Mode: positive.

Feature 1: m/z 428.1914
315.1225 (I=46.9)(C18H19O5+) 333.1330 (I=66.7)(C18H21O6+ (loss of C2H9NO3)) 347.1494 (I=60.9)(C19H23O6+ (loss of CH7NO3)) 365.1598 (I=63.3)(C19H25O7+ (loss of CH5NO2)) 375.1389 (I=50.0)
375.1843 (I=67.3) 379.1369 (I=55.1) 393.1495 (I=100.0) 393.2016 (I=57.0) 411.1589 (I=55.0)
Annotation: Likely formula C20H26O9 ([M+NH4]+, ion C20H30NO9+). Retention 384 s.

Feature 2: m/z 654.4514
175.1118 (I=51.5)(C12H15O+) 225.0913 (I=4.8)(C15H13O2+) 269.1537 (I=58.2)(C18H21O2+) 281.1537 (I=11.9)(C19H21O2+) 319.1332 (I=6.7)(C21H19O3+)
325.2164 (I=100.0)(C22H29O2+) 337.2164 (I=22.2)(C23H29O2+) 375.1957 (I=11.3)(C25H27O3+) 431.2583 (I=12.2)(C29H35O3+) 487.3201 (I=8.1)(C33H43O3+)
Annotation: Tentatively CC(C)(C)c1ccc(O)c(Cc2cc(C(C)(C)C)cc(Cc3cc(C(C)(C)C)cc(Cc4cc(C(C)(C)C)ccc4O)c3O)c2O)c1 or a related isomer (C43H56O4, [M+NH4]+). Class: Benzene and substituted derivatives. Retention 705 s.
Possible structures for C43H56O4 [M+NH4]+ (probability): 28% CC(C)(C)c1ccc(O)c(Cc2cc(C(C)(C)C)cc(Cc3cc(C(C)(C)C)cc(Cc4cc(C(C)(C)C)ccc4O)c3O)c2O)c1; 6% CC(C)(C)c1cc(Cc2ccc(O)c(C(C)(C)C)c2)c(O)c(Cc2cc(C(C)(C)C)cc(Cc3ccc(O)c(C(C)(C)C)c3)c2O)c1; 4% CC(C)(C)c1cc(C(c2ccc(O)c(C(C)(C)C)c2)C(C)(c2ccc(O)c(C(C)(C)C)c2)c2ccc(O)c(C(C)(C)C)c2)ccc1O; 62% not listed

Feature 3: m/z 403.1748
253.1228 (I=58.3)(C17H17O2+) 267.1382 (I=58.2)(C18H19O2+) 295.1336 (I=58.5)(C19H19O3+) 327.1592 (I=57.1)(C20H23O4+ (loss of C2H4O3)) 341.1436 (I=73.2)
341.1735 (I=83.4) 359.1490 (I=71.3)(C20H23O6+ (loss of C2H4O)) 369.1704 (I=57.8) 387.1447 (I=84.5)(C21H23O7+ (loss of CH4)) 387.1884 (I=100.0)
Annotation: Tentative composition C22H27O7+. Another ion of the same compound would help confirm this. Retention 355 s.

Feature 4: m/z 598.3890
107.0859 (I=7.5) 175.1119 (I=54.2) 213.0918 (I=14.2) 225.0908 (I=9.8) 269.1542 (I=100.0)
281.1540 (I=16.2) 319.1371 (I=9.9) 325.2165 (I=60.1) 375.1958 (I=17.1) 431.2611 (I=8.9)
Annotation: By mass alone: 107.0859 C8H11+. Retention 679 s.

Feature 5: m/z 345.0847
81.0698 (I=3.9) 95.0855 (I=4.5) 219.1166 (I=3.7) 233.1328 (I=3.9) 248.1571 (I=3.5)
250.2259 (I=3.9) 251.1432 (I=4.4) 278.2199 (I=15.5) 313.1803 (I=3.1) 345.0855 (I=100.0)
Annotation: By mass alone: 95.0855 C7H11+, 81.0698 C6H9+. Retention 646 s.

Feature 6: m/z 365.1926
80.9482 (I=9.9) 98.0602 (I=15.2)(C5H8NO+) 112.0759 (I=12.0)(C6H10NO+) 153.1019 (I=13.5)(C8H13N2O+) 288.1093 (I=34.1)
333.1647 (I=23.5)(C14H25N2O7+ (loss of CH4O)) 334.1494 (I=24.5)(C14H24NO8+ (loss of CH5N)) 347.1455 (I=10.5) 347.1821 (I=27.2)(C15H27N2O7+ (loss of H2O)) 365.1942 (I=100.0)(C15H29N2O8+ precursor)
Annotation: Tentative composition C15H29N2O8+. Another ion of the same compound would help confirm this. Retention 42 s.

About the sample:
Source given for the study: environmental samples
Mass spectrometer: Q Exactive
Extract: solid phase extraction (PPL), methanol
Material: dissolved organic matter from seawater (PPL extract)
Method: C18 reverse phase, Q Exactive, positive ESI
Dataset: Lab ETNP 2017 and 2018
